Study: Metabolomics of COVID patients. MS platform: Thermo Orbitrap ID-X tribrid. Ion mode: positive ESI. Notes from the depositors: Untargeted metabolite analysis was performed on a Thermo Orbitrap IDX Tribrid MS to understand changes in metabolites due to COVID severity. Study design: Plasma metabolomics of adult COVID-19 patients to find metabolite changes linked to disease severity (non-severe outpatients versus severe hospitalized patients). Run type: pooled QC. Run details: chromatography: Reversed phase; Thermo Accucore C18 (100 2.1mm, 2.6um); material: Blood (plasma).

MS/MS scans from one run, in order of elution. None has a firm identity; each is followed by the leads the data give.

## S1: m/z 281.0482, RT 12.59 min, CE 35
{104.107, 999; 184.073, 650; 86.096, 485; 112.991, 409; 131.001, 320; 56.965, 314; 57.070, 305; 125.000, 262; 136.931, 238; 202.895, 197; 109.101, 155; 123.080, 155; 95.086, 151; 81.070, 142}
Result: Fragments with one fitting formula: 123.080 C8H11O+, 95.086 C7H11+, 81.070 C6H9+, 57.070 C4H9+. The spectrum may be mixed.

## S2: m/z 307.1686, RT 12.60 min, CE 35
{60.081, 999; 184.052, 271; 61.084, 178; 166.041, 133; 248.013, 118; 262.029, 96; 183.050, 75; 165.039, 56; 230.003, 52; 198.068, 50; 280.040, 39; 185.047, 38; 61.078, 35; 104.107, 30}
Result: Ranked ion formulas (unconfirmed): C13H27N2O4S+ 0.34. Fragments with one fitting formula: 60.081 C3H10N+.

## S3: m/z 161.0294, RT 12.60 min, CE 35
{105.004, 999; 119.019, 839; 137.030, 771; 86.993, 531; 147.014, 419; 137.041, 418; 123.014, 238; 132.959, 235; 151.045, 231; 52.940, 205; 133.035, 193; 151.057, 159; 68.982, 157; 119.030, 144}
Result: Mass differences fit CO to 133.035, C2H2O to 119.019.

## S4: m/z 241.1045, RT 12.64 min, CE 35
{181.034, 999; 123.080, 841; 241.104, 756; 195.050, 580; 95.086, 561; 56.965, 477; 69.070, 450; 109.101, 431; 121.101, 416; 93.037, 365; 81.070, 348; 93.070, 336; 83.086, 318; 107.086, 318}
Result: Fragments with one fitting formula: 109.101 C8H13+, 95.086 C7H11+, 83.086 C6H11+, 81.070 C6H9+, 69.070 C5H9+. The spectrum may be mixed.

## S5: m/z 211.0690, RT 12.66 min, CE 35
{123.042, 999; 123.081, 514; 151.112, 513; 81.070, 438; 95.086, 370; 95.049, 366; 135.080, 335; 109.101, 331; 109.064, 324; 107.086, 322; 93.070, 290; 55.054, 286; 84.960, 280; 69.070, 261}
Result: Ion formula probably C7H12N2NaO4+. Another ion of the same compound would help confirm this. The spectrum may be mixed.

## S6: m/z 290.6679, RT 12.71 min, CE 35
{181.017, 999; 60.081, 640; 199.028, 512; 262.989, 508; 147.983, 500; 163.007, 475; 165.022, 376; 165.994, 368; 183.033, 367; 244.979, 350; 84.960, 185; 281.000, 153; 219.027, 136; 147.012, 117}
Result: Fragments with one fitting formula: 60.081 C3H10N+. The spectrum may be mixed.

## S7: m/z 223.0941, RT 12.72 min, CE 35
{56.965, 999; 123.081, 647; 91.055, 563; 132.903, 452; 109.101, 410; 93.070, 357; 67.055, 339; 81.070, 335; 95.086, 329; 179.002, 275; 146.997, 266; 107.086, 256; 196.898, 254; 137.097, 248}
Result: Fragments with one fitting formula: 137.097 C9H13O+, 123.081 C8H11O+, 109.101 C8H13+, 107.086 C8H11+, 95.086 C7H11+, 93.070 C7H9+, 81.070 C6H9+, 67.055 C5H7+.

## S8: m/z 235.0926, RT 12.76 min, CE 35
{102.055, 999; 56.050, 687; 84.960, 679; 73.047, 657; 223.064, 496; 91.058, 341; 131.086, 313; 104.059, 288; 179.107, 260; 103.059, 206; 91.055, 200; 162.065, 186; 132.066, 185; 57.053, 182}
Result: [M+H]+ of C8H14N2O6; a weak lead is Ethylenediaminetriacetic acid, O=C(O)CNCCN(CC(=O)O)CC(=O)O or something close to it. Some main peaks are unassigned, so the spectrum may be mixed.

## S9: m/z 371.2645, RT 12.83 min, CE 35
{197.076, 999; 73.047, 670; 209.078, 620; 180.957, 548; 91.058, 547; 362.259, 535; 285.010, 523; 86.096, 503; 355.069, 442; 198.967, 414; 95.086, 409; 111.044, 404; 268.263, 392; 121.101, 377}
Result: Fragments with one fitting formula: 121.101 C9H13+, 111.044 C6H7O2+, 95.086 C7H11+, 86.096 C5H12N+. Commonly read as 86.096 (leucine or isoleucine immonium), though other structures fit. The spectrum may be mixed.

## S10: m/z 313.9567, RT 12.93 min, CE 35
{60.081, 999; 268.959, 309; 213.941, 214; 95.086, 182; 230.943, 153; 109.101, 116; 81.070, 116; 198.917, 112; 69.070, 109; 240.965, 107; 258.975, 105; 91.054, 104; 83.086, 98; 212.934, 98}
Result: Likely inorganic or metal-containing ion.

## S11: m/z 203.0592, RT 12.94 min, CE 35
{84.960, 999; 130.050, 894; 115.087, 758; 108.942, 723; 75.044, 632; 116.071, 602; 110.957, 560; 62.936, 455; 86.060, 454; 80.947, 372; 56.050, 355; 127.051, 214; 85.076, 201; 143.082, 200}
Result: Fragments with one fitting formula: 143.082 C6H11N2O2+, 127.051 C5H7N2O2+, 116.071 C5H10NO2+, 115.087 C5H11N2O+, 86.060 C4H8NO+, 85.076 C4H9N2+, 75.044 C3H7O2+, 56.050 C3H6N+. The spectrum may be mixed.

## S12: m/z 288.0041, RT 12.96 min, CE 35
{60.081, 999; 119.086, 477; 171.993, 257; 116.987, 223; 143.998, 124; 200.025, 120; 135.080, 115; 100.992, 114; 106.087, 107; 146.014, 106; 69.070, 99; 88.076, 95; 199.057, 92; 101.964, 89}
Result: Fragments with one fitting formula: 69.070 C5H9+, 60.081 C3H10N+.

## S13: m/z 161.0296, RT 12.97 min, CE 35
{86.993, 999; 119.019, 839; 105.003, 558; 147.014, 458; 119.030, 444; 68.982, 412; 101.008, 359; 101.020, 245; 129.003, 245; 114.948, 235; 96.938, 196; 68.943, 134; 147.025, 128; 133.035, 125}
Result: Mass differences fit CO to 133.035, CH4O to 129.003, C2H2O to 119.019, C2H4O2 to 101.008.

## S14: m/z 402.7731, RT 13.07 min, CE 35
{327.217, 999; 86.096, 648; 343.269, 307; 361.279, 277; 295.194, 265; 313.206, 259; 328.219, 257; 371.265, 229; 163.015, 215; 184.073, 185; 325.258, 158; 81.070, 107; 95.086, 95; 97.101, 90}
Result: Fragments with one fitting formula: 97.101 C7H13+, 95.086 C7H11+, 86.096 C5H12N+, 81.070 C6H9+.

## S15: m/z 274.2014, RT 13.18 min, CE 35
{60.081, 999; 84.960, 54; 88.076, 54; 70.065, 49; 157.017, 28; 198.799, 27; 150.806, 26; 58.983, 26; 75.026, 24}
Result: Ion formula probably C14H28NO4+.
Annotated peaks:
  60.081 C3H10N+
  70.065 C4H8N+
  88.076 C4H10NO+ (C10H18O3 lost)

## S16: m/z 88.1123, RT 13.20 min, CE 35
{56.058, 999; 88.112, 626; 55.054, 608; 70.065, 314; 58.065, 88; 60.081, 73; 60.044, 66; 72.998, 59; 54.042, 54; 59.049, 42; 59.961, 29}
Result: Ion formula probably C5H14N+. The spectrum may be mixed.

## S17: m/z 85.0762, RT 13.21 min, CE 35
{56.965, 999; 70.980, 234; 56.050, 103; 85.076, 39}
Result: Ion formula C4H9N2+; adduct and structure open. Possibly formed in the source. Some main peaks are unassigned, so the spectrum may be mixed. The spectrum may be mixed.

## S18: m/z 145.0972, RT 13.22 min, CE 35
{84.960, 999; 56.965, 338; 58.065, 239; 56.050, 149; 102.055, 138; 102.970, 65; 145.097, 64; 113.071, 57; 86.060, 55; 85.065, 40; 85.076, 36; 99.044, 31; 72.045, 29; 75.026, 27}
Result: Ion C6H13N2O2+, likely [M+H]+ of C6H12N2O2; structure open. Some main peaks are unassigned, so the spectrum may be mixed. The spectrum may be mixed.

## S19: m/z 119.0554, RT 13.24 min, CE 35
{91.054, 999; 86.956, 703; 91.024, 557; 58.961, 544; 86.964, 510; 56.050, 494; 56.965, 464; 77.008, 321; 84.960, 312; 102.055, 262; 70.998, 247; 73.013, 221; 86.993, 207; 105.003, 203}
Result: Mass differences fit C2H4 to 91.024, C3H6 to 77.008. The spectrum may be mixed.

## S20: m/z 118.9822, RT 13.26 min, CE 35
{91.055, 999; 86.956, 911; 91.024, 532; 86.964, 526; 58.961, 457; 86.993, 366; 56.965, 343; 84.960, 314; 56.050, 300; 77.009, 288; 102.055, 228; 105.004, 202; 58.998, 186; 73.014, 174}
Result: Mass differences fit CH4O to 86.956, C2H4O2 to 58.961. The spectrum may be mixed.

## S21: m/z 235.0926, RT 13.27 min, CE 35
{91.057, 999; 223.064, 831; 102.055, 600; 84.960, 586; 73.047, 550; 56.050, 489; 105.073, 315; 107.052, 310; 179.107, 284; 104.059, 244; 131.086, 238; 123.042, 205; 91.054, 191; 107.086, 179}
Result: Ion formula probably C8H15N2O6+. Some main peaks are unassigned, so the spectrum may be mixed.

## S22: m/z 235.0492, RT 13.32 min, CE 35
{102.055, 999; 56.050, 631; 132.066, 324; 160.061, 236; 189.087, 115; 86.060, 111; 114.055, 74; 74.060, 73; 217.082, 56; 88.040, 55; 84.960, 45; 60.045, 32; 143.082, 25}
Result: Ranked ion formulas (unconfirmed): C6H11N4O4S+ 0.26. Fragments with one fitting formula: 160.061 C6H10NO4+, 132.066 C5H10NO3+, 114.055 C5H8NO2+, 102.055 C4H8NO2+, 88.040 C3H6NO2+, 86.060 C4H8NO+, 74.060 C3H8NO+, 56.050 C3H6N+. The spectrum may be mixed.

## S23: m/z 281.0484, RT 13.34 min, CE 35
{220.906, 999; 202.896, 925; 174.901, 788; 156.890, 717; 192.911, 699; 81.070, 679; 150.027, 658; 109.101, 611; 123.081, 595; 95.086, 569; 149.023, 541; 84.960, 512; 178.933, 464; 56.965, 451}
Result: Fragments with one fitting formula: 123.081 C8H11O+, 95.086 C7H11+, 81.070 C6H9+. The spectrum may be mixed.

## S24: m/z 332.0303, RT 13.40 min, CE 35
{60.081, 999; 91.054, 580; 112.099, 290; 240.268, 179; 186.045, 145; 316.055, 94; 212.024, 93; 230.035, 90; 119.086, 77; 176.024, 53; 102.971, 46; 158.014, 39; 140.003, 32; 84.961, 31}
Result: Fragments with one fitting formula: 119.086 C9H11+, 91.054 C7H7+, 60.081 C3H10N+. Commonly read as 91.054 (benzyl or tropylium), though other structures fit. The spectrum may be mixed.

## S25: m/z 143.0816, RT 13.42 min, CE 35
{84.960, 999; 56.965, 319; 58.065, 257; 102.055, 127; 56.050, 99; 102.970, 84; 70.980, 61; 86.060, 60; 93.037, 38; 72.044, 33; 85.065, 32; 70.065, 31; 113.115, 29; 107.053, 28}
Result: Ion formula C6H11N2O2+; adduct and structure open. Some main peaks are unassigned, so the spectrum may be mixed.

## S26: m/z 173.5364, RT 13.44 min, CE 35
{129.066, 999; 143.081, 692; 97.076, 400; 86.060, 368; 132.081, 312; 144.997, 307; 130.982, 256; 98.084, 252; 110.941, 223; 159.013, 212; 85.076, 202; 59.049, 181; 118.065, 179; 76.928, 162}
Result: Unknown. The spectrum may be mixed.

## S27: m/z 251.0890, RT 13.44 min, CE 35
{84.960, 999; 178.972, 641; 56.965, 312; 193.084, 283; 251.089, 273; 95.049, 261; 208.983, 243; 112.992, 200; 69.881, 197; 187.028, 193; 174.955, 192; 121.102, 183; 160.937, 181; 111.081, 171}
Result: Fragments with one fitting formula: 121.102 C9H13+, 111.081 C7H11O+, 95.049 C6H7O+. The spectrum may be mixed.

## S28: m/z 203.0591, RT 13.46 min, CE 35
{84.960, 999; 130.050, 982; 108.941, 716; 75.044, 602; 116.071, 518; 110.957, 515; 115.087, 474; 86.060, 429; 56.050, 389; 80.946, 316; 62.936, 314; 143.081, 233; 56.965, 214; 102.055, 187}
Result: Fragments with one fitting formula: 143.081 C6H11N2O2+, 130.050 C5H8NO3+, 116.071 C5H10NO2+, 115.087 C5H11N2O+, 102.055 C4H8NO2+, 86.060 C4H8NO+, 75.044 C3H7O2+, 56.050 C3H6N+. The spectrum may be mixed.

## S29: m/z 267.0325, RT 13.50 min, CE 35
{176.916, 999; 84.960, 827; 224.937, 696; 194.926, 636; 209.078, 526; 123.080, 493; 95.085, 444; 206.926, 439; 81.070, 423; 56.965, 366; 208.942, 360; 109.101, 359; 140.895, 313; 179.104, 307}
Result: Fragments with one fitting formula: 81.070 C6H9+. The spectrum may be mixed.
